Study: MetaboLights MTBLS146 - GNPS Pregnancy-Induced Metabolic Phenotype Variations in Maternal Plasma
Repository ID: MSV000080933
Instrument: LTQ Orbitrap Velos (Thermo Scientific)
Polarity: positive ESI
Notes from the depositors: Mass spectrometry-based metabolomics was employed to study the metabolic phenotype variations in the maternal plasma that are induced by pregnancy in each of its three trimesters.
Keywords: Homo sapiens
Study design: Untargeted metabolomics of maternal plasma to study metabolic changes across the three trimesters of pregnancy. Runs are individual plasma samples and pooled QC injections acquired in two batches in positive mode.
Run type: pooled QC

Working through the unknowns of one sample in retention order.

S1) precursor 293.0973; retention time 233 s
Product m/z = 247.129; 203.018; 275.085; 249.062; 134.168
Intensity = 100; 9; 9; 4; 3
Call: Best ion formula, uncertain: C10H17N2O8+. Another ion of the same compound would help confirm this. Much of the strong signal is not assigned to this ion.

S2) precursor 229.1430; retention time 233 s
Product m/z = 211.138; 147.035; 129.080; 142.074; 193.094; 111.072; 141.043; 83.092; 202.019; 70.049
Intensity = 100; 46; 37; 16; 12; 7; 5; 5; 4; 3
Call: Best ion formula, uncertain: C12H21O4+. This scan alone may not settle the call. Much of the strong signal is not assigned to this ion.

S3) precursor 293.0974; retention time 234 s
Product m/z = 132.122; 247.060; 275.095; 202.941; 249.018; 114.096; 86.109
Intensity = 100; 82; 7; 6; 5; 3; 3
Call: Best ion formula, uncertain: C10H17N2O8+. Another ion of the same compound would help confirm this. Much of the strong signal is not assigned to this ion.
